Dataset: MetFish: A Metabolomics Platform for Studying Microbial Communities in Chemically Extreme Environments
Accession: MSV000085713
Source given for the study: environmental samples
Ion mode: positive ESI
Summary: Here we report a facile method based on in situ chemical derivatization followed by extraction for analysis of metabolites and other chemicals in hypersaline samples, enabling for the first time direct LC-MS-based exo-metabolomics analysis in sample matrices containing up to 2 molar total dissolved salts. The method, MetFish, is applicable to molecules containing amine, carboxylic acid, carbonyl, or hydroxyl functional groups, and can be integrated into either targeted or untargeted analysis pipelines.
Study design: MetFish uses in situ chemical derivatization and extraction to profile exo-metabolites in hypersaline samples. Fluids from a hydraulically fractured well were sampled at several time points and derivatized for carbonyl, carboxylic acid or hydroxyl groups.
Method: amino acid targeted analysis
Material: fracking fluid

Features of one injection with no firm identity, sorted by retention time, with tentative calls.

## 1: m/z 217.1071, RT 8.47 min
69.0707 42 [C5H9+ loss of C5H8O5], 90.9483 28, 111.0446 89 [C6H7O2+ loss of C4H10O3], 111.1174 33 [C8H15+ loss of C2H2O5], 125.0965 23 [C8H13O+ loss of C2H4O4], 128.9511 64, 153.0914 25 [C9H13O2+ loss of CH2O2 + H2O], 155.0706 100 [C8H11O3+ loss of C2H6O2], 157.9664 27, 165.0913 44, 173.0812 100 [C8H13O4+ loss of C2H4O], 175.9761 23, 183.1021 28, 217.1070 54 [C10H17O5+ (precursor)]
Interpretation: Tentative composition C10H17O5+. (p = 0.54)

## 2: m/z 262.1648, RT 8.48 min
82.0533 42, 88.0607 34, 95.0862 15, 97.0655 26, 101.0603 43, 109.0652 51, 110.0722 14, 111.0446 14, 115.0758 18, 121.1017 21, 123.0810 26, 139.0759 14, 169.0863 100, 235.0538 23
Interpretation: Ranked ion formulas (unconfirmed): C12H24NO5+ (78% of fragment height). If C12H24NO5+: fragment formulas: 169.0863 C9H13O3+, 139.0759 C8H11O2+, 123.0810 C8H11O+, 121.1017 C9H13+, 115.0758 C6H11O2+, 111.0446 C6H7O2+, 109.0652 C7H9O+, 101.0603 C5H9O2+, 97.0655 C6H9O+, 95.0862 C7H11+. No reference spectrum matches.

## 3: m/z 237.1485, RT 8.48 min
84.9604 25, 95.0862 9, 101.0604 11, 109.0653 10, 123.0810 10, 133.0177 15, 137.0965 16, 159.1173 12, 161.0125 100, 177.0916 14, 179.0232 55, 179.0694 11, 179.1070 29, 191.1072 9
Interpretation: Ion C14H21O3+, likely [M+H]+ of C14H20O3; structure open.
